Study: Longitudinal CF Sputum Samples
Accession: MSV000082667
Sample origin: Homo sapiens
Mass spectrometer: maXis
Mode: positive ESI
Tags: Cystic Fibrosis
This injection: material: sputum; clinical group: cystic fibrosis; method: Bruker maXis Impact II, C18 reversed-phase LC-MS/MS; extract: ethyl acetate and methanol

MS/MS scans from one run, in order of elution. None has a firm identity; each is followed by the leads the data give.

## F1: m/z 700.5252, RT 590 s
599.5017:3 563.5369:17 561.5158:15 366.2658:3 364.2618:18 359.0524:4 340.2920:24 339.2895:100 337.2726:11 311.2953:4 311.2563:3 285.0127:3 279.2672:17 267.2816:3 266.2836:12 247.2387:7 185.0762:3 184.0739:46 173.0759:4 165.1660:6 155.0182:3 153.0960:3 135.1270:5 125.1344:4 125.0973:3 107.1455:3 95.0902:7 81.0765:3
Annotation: Tentative composition C39H75NO7P+. Likely class: Glycerophospholipids.

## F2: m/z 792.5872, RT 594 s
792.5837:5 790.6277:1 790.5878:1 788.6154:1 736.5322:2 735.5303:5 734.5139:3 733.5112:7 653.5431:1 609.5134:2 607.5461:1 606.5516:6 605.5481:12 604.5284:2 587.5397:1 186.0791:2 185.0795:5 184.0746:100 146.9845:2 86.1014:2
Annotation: Tentative composition C46H83NO7P+. This scan alone may not settle the call.

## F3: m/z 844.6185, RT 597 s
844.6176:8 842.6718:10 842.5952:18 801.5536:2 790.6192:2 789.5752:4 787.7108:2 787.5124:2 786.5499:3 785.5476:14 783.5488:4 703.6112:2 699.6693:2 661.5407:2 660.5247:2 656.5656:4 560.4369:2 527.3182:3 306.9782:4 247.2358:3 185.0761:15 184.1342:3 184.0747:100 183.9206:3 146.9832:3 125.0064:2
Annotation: Tentative composition C48H88NNaO7P+.

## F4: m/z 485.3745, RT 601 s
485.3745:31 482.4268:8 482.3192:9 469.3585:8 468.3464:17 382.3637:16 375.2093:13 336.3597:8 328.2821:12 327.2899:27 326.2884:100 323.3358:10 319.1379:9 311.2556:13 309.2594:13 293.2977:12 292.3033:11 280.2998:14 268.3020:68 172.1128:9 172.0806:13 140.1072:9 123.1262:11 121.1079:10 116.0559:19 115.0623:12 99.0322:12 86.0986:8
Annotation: Ion C27H53N2O3S+, likely [M+H]+ of C27H52N2O3S; structure open. This scan alone may not settle the call.

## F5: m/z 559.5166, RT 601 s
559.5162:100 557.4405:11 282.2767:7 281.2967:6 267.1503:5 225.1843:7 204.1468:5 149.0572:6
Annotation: The ion is C34H68N2NaO2+. Another ion of the same compound would help confirm this.

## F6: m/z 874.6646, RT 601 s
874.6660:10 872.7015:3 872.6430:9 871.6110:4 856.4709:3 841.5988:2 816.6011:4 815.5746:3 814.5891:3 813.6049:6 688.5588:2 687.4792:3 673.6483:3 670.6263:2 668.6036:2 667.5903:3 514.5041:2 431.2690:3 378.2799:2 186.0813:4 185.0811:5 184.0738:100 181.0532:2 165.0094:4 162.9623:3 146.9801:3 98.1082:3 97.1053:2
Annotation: Tentatively the lipid PC O-44:7 (C52H92NO7P, [M+H]+). This scan alone may not settle the call.

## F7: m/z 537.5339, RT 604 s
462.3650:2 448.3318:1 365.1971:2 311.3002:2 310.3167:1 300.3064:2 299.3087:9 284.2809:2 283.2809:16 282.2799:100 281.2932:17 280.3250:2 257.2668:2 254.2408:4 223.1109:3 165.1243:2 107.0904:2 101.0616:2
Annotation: [M+H]+ of C34H68N2O2; a weak lead is N-[2-(hexadecanoylamino)ethyl]hexadecanamide, CCCCCCCCCCCCCCCC(=O)NCCNC(=O)CCCCCCCCCCCCCCC or something close to it. This scan alone may not settle the call.
Ranked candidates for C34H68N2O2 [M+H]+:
N-[2-(hexadecanoylamino)ethyl]hexadecanamide, CCCCCCCCCCCCCCCC(=O)NCCNC(=O)CCCCCCCCCCCCCCC 53%
none of these 47%

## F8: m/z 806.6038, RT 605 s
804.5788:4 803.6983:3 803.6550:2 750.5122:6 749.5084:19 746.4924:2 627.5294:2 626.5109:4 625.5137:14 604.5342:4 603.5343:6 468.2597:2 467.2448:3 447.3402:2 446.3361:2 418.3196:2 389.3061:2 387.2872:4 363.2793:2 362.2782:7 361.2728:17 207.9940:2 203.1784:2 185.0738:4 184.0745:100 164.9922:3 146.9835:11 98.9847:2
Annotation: Tentative composition C47H85NO7P+. This scan alone may not settle the call.

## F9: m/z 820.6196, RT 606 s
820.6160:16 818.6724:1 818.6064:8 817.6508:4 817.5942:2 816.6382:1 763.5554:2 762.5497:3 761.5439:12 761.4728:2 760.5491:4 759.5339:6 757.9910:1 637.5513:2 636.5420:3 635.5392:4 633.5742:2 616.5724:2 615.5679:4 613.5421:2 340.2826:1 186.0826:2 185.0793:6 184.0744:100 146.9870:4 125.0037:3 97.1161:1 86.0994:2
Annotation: Tentatively the lipid PC O-40:6 (C48H86NO7P, [M+H]+). This scan alone may not settle the call.

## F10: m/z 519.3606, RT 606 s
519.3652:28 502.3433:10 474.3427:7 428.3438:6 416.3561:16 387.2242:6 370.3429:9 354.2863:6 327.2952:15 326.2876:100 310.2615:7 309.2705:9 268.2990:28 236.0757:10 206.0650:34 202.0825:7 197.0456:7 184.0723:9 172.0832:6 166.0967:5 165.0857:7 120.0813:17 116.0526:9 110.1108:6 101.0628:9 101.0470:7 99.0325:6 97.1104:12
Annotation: Ion C30H51N2O3S+, likely [M+H]+ of C30H50N2O3S; structure open. This scan alone may not settle the call.
Ranked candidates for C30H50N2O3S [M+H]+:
CCCCCCCCC=CCCCCCCCCNC(CS)C(=O)NC(Cc1ccccc1)C(=O)O (in silico) 19%
none of these 81%

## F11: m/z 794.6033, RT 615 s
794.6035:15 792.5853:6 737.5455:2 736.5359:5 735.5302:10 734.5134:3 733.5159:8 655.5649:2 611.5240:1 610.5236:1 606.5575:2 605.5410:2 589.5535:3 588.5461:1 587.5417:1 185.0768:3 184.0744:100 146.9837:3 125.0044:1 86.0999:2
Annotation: Ion C46H85NO7P+, likely [M+H]+ of C46H84NO7P; structure open. This scan alone may not settle the call.

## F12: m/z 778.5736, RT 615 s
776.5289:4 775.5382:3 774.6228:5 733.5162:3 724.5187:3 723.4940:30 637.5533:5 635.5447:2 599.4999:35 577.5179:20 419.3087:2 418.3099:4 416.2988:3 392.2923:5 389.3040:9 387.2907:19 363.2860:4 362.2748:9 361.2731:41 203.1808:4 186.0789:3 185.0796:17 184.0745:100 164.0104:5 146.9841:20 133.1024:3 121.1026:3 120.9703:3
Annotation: Tentative composition C45H81NO7P+.

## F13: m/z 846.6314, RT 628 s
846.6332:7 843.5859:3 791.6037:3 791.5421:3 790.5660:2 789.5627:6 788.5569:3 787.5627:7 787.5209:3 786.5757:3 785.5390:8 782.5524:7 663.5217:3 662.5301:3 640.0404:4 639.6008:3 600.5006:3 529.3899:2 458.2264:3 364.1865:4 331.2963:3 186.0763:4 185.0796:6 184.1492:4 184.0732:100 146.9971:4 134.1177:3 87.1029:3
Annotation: Tentatively the lipid PC O-42:7 (C50H88NO7P, [M+H]+). This scan alone may not settle the call.

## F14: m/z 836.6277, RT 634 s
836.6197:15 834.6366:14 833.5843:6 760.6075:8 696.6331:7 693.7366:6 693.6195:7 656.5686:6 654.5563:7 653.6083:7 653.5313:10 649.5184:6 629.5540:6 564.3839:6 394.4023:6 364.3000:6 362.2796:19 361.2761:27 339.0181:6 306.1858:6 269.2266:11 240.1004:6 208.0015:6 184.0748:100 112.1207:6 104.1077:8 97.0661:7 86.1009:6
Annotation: Small ions: 104.1077 C5H14NO+, 97.0661 C6H9O+.

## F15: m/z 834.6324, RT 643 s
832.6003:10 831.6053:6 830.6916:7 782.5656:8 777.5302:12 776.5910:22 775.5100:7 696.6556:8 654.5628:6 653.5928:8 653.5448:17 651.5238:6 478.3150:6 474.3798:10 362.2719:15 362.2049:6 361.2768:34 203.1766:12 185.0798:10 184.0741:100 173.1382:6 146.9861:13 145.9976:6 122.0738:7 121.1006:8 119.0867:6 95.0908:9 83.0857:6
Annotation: Tentative composition C49H89NO7P+. This scan alone may not settle the call.

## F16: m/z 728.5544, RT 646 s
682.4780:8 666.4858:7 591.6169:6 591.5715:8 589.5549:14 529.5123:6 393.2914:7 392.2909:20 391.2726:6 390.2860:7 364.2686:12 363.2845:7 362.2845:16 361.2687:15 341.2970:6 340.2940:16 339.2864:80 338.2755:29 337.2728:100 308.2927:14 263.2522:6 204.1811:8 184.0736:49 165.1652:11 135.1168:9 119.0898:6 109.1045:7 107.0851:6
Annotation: Assigned ions: 339.2864 C21H39O3+, 337.2728 C21H37O3+. Ion C41H79NO7P+, likely [M+H]+ of C41H78NO7P; structure open.

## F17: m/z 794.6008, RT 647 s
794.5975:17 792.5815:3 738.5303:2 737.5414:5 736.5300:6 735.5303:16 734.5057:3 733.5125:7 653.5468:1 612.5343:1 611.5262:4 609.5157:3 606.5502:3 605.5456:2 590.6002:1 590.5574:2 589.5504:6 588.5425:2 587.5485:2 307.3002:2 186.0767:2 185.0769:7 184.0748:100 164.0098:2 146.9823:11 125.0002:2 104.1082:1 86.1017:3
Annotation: Tentatively the lipid PC O-38:5 (C46H84NO7P, [M+H]+). This scan alone may not settle the call.

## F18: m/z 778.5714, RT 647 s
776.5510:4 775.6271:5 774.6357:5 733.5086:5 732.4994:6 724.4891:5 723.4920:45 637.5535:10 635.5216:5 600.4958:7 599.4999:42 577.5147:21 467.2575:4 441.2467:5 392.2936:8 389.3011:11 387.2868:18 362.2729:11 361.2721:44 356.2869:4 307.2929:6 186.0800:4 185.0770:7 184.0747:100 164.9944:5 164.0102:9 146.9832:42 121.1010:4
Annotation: Tentative composition C45H81NO7P+.

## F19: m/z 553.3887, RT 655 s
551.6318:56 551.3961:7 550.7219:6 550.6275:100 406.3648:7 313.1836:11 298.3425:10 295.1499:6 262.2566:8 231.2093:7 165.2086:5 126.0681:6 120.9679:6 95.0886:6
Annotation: Tentative composition C30H58NaO5S+. This scan alone may not settle the call. Some main peaks are unassigned, so the spectrum may be mixed.
